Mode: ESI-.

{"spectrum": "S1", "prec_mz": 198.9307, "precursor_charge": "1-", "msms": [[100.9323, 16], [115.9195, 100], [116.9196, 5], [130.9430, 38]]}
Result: Reads as inorganic or metal-containing ion. Estimated probability 0.80. It comes off at 642 s. Energy setting: 40.

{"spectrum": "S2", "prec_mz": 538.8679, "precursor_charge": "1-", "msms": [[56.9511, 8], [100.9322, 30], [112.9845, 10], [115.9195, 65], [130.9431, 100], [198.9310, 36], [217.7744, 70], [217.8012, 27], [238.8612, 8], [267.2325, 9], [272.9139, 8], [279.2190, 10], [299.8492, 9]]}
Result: Reads as inorganic or metal-containing ion. Estimated probability 0.80. It comes off at 643 s. Energy setting: 40.

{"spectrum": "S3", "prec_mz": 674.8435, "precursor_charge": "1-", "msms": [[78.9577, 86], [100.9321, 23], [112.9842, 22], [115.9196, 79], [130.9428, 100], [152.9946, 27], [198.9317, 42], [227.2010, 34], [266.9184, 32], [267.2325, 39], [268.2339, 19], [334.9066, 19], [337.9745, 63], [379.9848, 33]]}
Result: Reads as inorganic or metal-containing ion. Estimated probability 0.80. The spectrum may be mixed. It comes off at 643 s. Energy setting: 40.

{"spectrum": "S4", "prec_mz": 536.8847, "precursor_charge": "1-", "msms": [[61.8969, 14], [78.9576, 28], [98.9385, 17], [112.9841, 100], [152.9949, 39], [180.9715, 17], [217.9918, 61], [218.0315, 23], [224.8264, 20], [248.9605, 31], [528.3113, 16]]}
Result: Reads as inorganic or metal-containing ion. This scan alone may not settle the call. Estimated probability 0.78. It comes off at 643 s. Energy setting: 40.

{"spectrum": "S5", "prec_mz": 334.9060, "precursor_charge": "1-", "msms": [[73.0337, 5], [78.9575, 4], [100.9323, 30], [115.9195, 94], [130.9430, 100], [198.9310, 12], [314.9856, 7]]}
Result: Reads as inorganic or metal-containing ion. Estimated probability 0.80. It comes off at 643 s. Energy setting: 40.

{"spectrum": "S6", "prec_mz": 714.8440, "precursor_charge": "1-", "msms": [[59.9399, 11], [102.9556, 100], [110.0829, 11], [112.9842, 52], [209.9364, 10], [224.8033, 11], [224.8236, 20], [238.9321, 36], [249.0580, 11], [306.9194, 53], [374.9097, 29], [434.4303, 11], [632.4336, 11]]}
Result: Likely salt cluster ion: C10H10O20ClNa10-. This scan alone may not settle the call. Estimated probability 0.76. It comes off at 643 s. Energy setting: 40.

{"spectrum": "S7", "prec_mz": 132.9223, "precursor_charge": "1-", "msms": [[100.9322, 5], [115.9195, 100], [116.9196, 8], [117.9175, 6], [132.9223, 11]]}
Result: Reads as inorganic or metal-containing ion. This scan alone may not settle the call. Estimated probability 0.75. It comes off at 644 s. Energy setting: 40.

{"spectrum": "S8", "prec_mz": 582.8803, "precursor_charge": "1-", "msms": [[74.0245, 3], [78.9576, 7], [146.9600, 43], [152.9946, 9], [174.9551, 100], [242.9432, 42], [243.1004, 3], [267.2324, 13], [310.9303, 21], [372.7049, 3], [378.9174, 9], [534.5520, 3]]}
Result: Reads as inorganic or metal-containing ion. Estimated probability 0.80. It comes off at 644 s. Energy setting: 40.

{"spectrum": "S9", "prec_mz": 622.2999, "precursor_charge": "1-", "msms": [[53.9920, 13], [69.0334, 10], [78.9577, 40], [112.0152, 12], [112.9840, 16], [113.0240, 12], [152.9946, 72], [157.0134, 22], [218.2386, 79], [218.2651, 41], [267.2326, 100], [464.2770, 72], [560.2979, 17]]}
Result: Ion formula C28H49NO12P-; adduct and structure open. Class: Glycerophospholipids. This scan alone may not settle the call. Estimated probability 0.93. It comes off at 644 s. Energy setting: 40.
Assigned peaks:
- 560.2979 C27H47NO9P- (CH2O3 lost)
- 464.2770 C22H43NO7P-
- 267.2326 C17H31O2-
- 157.0134 C6H5O5-
- 152.9946 C3H6O5P-
- 113.0240 C5H5O3-
- 112.0152 CH7NO3P-
- 78.9577 O3P-
- 69.0334 C4H5O-

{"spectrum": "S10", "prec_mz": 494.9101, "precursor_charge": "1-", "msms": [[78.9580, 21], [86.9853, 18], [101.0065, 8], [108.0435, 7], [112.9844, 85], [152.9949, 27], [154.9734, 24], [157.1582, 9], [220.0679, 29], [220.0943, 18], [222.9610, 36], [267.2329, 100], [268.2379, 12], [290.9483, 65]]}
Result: Reads as inorganic or metal-containing ion. Estimated probability 0.80. The spectrum may be mixed. It comes off at 644 s. Energy setting: 40.

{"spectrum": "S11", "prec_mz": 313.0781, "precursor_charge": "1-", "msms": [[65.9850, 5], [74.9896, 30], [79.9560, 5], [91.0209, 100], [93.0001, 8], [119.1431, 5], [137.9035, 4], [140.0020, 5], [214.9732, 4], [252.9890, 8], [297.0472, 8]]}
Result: Formula candidates: C14H18ClN2O2S- (63% of fragment height). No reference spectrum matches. It comes off at 644 s. Energy setting: 40.

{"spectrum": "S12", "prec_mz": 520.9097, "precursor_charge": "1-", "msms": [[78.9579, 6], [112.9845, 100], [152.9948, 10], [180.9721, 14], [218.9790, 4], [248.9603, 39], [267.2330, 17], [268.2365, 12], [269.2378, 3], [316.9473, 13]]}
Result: Reads as inorganic or metal-containing ion. Estimated probability 0.80. It comes off at 644 s. Energy setting: 40.

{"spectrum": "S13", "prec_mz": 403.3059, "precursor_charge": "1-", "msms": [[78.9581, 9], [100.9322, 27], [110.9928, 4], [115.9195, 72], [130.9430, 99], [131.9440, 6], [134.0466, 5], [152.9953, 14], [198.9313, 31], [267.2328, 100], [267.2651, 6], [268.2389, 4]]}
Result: Tentatively the lipid MG 18:0 (C21H42O4, [M+HCOO]-). Some main peaks are unassigned, so the spectrum may be mixed. It comes off at 644 s. Energy setting: 40.

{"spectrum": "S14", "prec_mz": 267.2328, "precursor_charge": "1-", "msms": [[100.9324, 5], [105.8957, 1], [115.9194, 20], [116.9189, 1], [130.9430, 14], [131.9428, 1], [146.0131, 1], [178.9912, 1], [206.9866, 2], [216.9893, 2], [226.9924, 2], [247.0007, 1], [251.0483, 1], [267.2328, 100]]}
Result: Ion formula C17H31O2-; adduct and structure open. May be an in-source fragment. It comes off at 644 s. Energy setting: 40.

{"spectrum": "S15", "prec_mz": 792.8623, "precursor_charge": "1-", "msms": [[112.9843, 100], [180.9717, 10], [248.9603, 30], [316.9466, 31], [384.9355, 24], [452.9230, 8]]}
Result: Likely salt cluster ion: C12H8O20F6Na9-. Estimated probability 0.64. It comes off at 644 s. Energy setting: 40.

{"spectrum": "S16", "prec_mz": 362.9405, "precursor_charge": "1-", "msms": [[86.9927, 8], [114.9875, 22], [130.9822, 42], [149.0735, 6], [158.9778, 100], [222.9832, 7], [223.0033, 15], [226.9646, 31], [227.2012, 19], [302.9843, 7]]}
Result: Reads as inorganic or metal-containing ion. Estimated probability 0.80. It comes off at 644 s. Energy setting: 40.

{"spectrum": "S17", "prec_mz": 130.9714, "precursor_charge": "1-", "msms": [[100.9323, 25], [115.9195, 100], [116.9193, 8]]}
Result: Reads as inorganic or metal-containing ion. Estimated probability 0.80. The spectrum may be mixed. It comes off at 645 s. Energy setting: 40.

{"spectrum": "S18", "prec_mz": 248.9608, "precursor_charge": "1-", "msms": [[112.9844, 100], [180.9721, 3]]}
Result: Reads as inorganic or metal-containing ion. Estimated probability 0.65. It comes off at 645 s. Energy setting: 40.

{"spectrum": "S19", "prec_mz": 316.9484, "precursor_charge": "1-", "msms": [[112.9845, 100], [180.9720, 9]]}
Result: Likely salt cluster ion: C5HO6F6Na2-. Estimated probability 0.95. It comes off at 645 s. Energy setting: 40.

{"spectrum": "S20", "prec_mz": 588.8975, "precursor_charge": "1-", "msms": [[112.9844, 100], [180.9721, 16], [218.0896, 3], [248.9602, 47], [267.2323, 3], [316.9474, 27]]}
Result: Reads as inorganic or metal-containing ion. Estimated probability 0.80. It comes off at 645 s. Energy setting: 40.

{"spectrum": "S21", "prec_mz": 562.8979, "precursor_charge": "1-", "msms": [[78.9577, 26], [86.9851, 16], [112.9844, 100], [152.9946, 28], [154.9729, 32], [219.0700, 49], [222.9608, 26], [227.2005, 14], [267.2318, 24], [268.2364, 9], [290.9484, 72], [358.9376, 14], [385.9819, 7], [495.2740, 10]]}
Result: Reads as inorganic or metal-containing ion. Estimated probability 0.80. It comes off at 645 s. Energy setting: 40.

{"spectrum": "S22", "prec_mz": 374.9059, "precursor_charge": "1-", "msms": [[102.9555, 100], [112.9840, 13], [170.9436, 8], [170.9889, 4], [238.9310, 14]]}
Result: Likely salt cluster ion: C5H5O10ClNa5-. Estimated probability 0.97. It comes off at 645 s. Energy setting: 40.

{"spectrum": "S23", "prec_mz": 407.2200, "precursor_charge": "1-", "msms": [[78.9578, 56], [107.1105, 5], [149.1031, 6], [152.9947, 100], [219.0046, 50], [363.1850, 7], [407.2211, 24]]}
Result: Tentatively the lipid LPA 16:1 (C19H37O7P, [M-H]-). Estimated probability 0.65. It comes off at 646 s. Energy setting: 40.
Assigned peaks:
- 407.2211 C19H36O7P- (precursor)
- 219.0046 C7H8O6P-
- 152.9947 C3H6O5P-
- 78.9578 O3P-

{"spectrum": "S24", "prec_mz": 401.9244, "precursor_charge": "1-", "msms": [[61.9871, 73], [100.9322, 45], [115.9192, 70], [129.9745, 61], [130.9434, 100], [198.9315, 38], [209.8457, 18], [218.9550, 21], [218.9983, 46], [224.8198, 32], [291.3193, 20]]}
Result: Reads as inorganic or metal-containing ion. Estimated probability 0.80. It comes off at 646 s. Energy setting: 40.

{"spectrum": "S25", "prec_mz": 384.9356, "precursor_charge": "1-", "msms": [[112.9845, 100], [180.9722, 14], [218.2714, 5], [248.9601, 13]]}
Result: Likely salt cluster ion: C6O6F9Na2-. Estimated probability 0.96. It comes off at 646 s. Energy setting: 40.

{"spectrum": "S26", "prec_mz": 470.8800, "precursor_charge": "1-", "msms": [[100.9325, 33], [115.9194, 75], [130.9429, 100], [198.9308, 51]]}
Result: Reads as inorganic or metal-containing ion. Estimated probability 0.80. It comes off at 646 s. Energy setting: 40.

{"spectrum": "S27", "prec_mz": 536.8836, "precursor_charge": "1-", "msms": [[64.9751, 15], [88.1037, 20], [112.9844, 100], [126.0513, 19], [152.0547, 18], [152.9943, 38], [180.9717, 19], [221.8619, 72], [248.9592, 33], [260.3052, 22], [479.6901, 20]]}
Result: Reads as inorganic or metal-containing ion. Estimated probability 0.65. It comes off at 646 s. Energy setting: 40.

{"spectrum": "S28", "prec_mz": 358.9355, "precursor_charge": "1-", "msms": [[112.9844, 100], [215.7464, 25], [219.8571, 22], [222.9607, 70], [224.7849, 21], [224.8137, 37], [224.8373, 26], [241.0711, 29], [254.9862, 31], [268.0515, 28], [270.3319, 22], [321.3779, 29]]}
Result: Reads as inorganic or metal-containing ion. Estimated probability 0.65. The spectrum may be mixed. It comes off at 646 s. Energy setting: 40.

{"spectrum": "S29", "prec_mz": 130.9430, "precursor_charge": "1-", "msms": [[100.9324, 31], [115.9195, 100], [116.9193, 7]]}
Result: Reads as inorganic or metal-containing ion. Estimated probability 0.80. It comes off at 647 s. Energy setting: 40.

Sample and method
Organism: Edwardsiella tarda
Instrument: Agilent 6470A
Treatment: exogenous L-arginine
Time: 5 h
Strain: ATCC 15947
Material: Bacterial cells
Medium: M9 minimal medium
Sample: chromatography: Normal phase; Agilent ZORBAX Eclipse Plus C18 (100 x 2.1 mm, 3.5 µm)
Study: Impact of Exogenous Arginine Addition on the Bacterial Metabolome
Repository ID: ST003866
